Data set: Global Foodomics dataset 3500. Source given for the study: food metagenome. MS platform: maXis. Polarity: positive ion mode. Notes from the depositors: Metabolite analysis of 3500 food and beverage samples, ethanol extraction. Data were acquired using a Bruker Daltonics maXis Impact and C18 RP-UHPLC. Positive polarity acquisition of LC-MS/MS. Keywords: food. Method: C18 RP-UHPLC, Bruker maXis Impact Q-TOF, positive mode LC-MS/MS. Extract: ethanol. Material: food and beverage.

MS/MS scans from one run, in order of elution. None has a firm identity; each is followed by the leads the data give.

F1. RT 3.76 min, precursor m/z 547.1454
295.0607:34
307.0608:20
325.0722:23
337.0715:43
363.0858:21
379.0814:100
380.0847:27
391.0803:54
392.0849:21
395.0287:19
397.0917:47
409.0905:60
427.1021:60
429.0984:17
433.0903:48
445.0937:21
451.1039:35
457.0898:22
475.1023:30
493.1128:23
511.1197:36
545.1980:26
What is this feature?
Likely Isoschaftoside, O=c1cc(-c2ccc(O)cc2)oc2c(C3OC(CO)C(O)C(O)C3O)c(O)c(C3OCC(O)C(O)C3O)c(O)c12 or a close isomer (C26H28O14, [M+H-H2O]+). Likely class: Flavonoids. Estimated probability 0.80.
Peak formulas, by exact mass: 511.1197 = C26H23O11+ loss of 2 H2O; 493.1128 = C26H21O10+ loss of 3 H2O; 475.1023 = C26H19O9+ loss of H8O4; 457.0898 = C26H17O8+ loss of H10O5; 451.1039 = C24H19O9+ loss of C2H8O4; 445.0937 = C18H21O13+ loss of C8H6; 433.0903 = C24H17O8+ loss of C2H10O5; 427.1021 = C22H19O9+ loss of C4H8O4; 409.0905 = C22H17O8+ loss of C4H10O5; 397.0917 = C21H17O8+ loss of C5H10O5; 379.0814 = C21H15O7+ loss of C5H12O6; 363.0858 = C21H15O6+ loss of C5H12O7; 337.0715 = C19H13O6+; 307.0608 = C18H11O5+; 295.0607 = C17H11O5+
Possible structures for C26H28O14 [M+H-H2O]+ (probability): Schaftoside, O=c1cc(-c2ccc(O)cc2)oc2c(C3OCC(O)C(O)C3O)c(O)c(C3OC(CO)C(O)C(O)C3O)c(O)c12 30%; Isoschaftoside, O=c1cc(-c2ccc(O)cc2)oc2c(C3OC(CO)C(O)C(O)C3O)c(O)c(C3OCC(O)C(O)C3O)c(O)c12 23%; Apigenin 6-C-glucoside 8-C-arabinoside, O=c1cc(-c2ccc(O)cc2)oc2c(C3OC(CO)C(O)C3O)c(O)c(C3OC(CO)C(O)C(O)C3O)c(O)c12 8%; O=c1cc(-c2ccc(O)cc2)oc2c(C3OC(CO)C(O)C(O)C3O)c(O)c(C3OC(CO)C(O)C3O)c(O)c12 3%; other 36%

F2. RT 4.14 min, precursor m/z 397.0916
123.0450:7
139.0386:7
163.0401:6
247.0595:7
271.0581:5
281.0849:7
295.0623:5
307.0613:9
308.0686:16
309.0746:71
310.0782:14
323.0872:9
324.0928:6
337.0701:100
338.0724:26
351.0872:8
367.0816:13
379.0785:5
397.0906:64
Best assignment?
C21H17O8+; most likely C21H16O8 as [M+H]+. No structure assigned. Estimated probability 0.77.
Peak formulas, by exact mass: 397.0906 = C21H17O8+ precursor; 379.0785 = C21H15O7+ loss of H2O; 367.0816 = C20H15O7+ loss of CH2O; 351.0872 = C20H15O6+ loss of CH2O2; 337.0701 = C19H13O6+ loss of C2H4O2; 309.0746 = C18H13O5+ loss of C3H4O3; 308.0686 = C18H12O5+•; 307.0613 = C18H11O5+ loss of C3H6O3; 271.0581 = C15H11O5+ loss of C6H6O3; 247.0595 = C13H11O5+ loss of C8H6O3; 139.0386 = C7H7O3+
Possible structures for C21H16O8 [M+H]+ (probability): COC(=O)C(O)c1c(-c2ccc(OC)cc2)oc2c(O)c3oc(=O)ccc3cc12 (in silico) 8%; COC(=O)Cc1cc2c(c3oc(C)cc(=O)c13)C(=O)C1C(O)=CC(O)=CC1C2=O 4%; other 88%

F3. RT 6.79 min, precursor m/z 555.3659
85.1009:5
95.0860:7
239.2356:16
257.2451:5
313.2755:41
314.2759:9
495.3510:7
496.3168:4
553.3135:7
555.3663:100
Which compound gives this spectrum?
Tentative composition C32H52NaO6+.

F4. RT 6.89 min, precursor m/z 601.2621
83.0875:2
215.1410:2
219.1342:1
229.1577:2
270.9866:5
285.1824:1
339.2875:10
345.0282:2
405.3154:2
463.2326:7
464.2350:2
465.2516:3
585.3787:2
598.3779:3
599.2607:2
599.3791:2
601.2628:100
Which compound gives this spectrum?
Tentative composition C30H42NaO11+.

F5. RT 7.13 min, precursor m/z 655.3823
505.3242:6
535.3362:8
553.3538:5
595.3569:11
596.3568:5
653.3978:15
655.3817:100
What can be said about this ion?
Tentative composition C36H56NaO9+. Estimated probability 0.70.
Peak formulas, by exact mass: 655.3817 = C36H56NaO9+ precursor; 595.3569 = C34H52NaO7+ loss of C2H4O2; 553.3538 = C34H49O6+ loss of C2H7NaO3; 505.3242 = C31H46NaO4+ loss of C5H10O5

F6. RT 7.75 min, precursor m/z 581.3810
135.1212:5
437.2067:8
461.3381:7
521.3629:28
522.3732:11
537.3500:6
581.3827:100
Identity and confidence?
Tentative composition C34H54NaO6+. Estimated probability 0.69.
Peak formulas, by exact mass: 581.3827 = C34H54NaO6+ precursor; 537.3500 = C32H50NaO5+ loss of C2H4O; 521.3629 = C34H49O4+ loss of H5NaO2
Possible structures for C34H54O6 [M+Na]+ (probability): 18-deoxyleucopaxillone A, CC(=O)OC(CC(OC(C)=O)C(C)(C)O)C(C)C1CCC2(C)C3CC=C4C(CCC(=O)C4(C)C)C3(C)CCC12C 8%; CC(=O)OC1CC2C3(C)CCC(=O)C(C)(C)C3CCC2(C)C2(C)CCC(C3(C)CCC(C(C)(C)OC(C)=O)O3)C12 (in silico) 4%; CC(=O)OC1CC2C3(C)CCC(OC(C)=O)C(C)(C)C3C=CC2(C)C2(C)CCC(C3(C)CCC(C(C)(C)O)O3)C12 (in silico) 3%; other 85%

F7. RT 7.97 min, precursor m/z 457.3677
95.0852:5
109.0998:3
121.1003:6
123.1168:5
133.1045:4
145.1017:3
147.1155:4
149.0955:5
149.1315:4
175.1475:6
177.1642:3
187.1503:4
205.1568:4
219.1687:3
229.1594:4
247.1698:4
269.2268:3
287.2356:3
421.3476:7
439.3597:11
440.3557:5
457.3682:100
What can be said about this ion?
C30H49O3+; most likely C30H48O3 as [M+H]+. No structure assigned. Likely class: Prenol lipids. Estimated probability 0.82.
Peak formulas, by exact mass: 457.3682 = C30H49O3+ precursor; 421.3476 = C30H45O+ loss of 2 H2O; 287.2356 = C20H31O+ loss of C10H18O2; 269.2268 = C20H29+ loss of C10H20O3; 247.1698 = C16H23O2+; 229.1594 = C16H21O+; 205.1568 = C14H21O+; 177.1642 = C13H21+; 175.1475 = C13H19+; 149.1315 = C11H17+; 149.0955 = C10H13O+; 147.1155 = C11H15+; 145.1017 = C11H13+; 123.1168 = C9H15+; 121.1003 = C9H13+; 109.0998 = C8H13+; 95.0852 = C7H11+

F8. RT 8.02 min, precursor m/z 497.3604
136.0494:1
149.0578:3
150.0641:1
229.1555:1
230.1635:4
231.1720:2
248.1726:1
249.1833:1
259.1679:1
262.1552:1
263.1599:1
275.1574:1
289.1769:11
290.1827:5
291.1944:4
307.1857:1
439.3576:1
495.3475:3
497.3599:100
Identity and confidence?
C30H50NaO4+; most likely C30H50O4 as [M+Na]+. No structure assigned. Another ion of the same compound would help confirm this. Estimated probability 0.81.
Peak formulas, by exact mass: 497.3599 = C30H50NaO4+ precursor; 439.3576 = C30H47O2+ loss of H3NaO2; 307.1857 = C16H28NaO4+ loss of C14H22; 291.1944 = C18H27O3+; 263.1599 = C14H24NaO3+; 262.1552 = C16H22O3+•; 229.1555 = C14H22NaO+; 149.0578 = C7H10NaO2+

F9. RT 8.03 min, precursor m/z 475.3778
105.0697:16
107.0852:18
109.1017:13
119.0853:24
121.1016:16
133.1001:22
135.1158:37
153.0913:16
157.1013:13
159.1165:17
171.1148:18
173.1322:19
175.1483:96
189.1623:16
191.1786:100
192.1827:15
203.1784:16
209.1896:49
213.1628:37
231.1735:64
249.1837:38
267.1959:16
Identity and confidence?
C30H51O4+; most likely C30H50O4 as [M+H]+. No structure assigned. Estimated probability 0.87.
Peak formulas, by exact mass: 267.1959 = C16H27O3+; 249.1837 = C16H25O2+; 231.1735 = C16H23O+; 213.1628 = C16H21+; 209.1896 = C14H25O+; 203.1784 = C15H23+; 191.1786 = C14H23+; 189.1623 = C14H21+; 175.1483 = C13H19+; 173.1322 = C13H17+; 159.1165 = C12H15+; 157.1013 = C12H13+; 153.0913 = C9H13O2+; 135.1158 = C10H15+; 133.1001 = C10H13+; 121.1016 = C9H13+; 119.0853 = C9H11+; 109.1017 = C8H13+; 107.0852 = C8H11+; 105.0697 = C8H9+
Possible structures for C30H50O4 [M+H]+ (probability): CCC=CCC=CCC=CCC=CCCC(=O)OC(CCCCCC)CCCCCCC(=O)O 46%; 9-[(Z)-tetradec-9-enoyl]oxyhexadeca-7,10,13-trienoic acid, CCC=CCC=CC(C=CCCCCCC(=O)O)OC(=O)CCCCCCCC=CCCCC 24%; other 30%

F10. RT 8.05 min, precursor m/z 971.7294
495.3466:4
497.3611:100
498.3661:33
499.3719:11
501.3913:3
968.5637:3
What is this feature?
Tentative composition C60H100NaO8+. Estimated probability 0.86.

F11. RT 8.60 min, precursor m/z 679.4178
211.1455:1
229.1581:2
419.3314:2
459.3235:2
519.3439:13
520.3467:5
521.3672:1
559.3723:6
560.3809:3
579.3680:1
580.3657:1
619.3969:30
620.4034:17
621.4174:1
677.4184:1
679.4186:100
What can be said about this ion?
Tentative composition C39H60NaO8+. Estimated probability 0.73.
Peak formulas, by exact mass: 679.4186 = C39H60NaO8+ precursor; 621.4174 = C39H57O6+ loss of H3NaO2; 419.3314 = C30H43O+; 229.1581 = C16H21O+

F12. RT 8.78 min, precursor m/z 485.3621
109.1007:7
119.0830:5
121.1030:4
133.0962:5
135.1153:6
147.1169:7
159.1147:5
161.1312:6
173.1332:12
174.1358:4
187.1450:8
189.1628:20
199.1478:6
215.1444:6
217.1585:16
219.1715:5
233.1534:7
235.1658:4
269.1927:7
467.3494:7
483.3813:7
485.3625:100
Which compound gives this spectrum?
Composition C31H49O4+; not identified further.
